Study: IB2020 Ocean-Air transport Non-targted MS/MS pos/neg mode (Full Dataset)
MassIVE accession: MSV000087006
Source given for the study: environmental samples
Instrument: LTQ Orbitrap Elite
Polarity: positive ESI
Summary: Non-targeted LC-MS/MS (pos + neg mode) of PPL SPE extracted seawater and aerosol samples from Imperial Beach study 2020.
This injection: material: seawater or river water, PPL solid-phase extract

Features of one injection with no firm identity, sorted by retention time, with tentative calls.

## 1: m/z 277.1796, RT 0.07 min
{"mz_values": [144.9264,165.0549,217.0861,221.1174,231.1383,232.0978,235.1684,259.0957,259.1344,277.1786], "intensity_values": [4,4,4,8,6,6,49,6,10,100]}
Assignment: Best ion formula, uncertain: C17H25O3+.
Possible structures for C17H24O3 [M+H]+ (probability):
  0.05 5,6-dibutoxy-2,3-dihydroinden-1-one, CCCCOc1cc2c(cc1OCCCC)C(=O)CC2
  0.05 CCC1(C)CCc2c(C)c(OC(C)=O)c(C)c(C)c2O1
  0.04 1-(4-hexoxy-2-hydroxy-5-prop-2-enylphenyl)ethanone, C=CCc1cc(C(C)=O)c(O)cc1OCCCCCC
  0.86 none of these
Peak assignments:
  235.1684 C15H23O2+ loss of C2H2O
  277.1786 C17H25O3+ (precursor)

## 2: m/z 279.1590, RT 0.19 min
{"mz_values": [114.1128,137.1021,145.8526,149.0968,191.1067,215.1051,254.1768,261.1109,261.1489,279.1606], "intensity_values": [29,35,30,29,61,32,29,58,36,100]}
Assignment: Ion formula C16H23O4+; adduct and structure open. A better scan would help confirm this.

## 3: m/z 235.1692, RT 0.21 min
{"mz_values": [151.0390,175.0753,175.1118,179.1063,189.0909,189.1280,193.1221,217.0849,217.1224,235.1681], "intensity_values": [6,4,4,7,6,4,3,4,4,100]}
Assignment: Best ion formula, uncertain: C15H23O2+.

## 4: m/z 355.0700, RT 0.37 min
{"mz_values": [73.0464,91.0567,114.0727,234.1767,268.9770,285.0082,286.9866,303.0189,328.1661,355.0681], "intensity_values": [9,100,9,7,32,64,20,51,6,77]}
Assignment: Reads as siloxane background ion. A better scan would help confirm this.

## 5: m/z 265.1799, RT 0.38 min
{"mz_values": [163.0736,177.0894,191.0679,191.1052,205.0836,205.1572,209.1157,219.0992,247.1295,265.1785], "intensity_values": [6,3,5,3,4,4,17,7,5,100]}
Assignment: Ion formula C16H25O3+; adduct and structure open. A better scan would help confirm this.

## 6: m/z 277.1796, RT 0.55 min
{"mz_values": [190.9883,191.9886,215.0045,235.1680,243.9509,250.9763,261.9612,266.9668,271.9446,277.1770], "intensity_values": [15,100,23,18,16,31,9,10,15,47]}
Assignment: Ion formula C17H25O3+; adduct and structure open. A better scan would help confirm this. Much of the strong signal is not assigned to this ion.

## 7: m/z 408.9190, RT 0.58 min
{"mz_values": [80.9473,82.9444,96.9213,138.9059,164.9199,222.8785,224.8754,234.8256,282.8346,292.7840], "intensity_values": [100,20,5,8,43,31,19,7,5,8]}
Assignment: Reads as inorganic or metal-containing ion.

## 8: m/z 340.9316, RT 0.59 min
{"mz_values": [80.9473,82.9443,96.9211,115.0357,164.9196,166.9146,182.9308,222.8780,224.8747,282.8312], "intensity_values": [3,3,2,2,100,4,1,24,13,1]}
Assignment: Reads as inorganic or metal-containing ion.
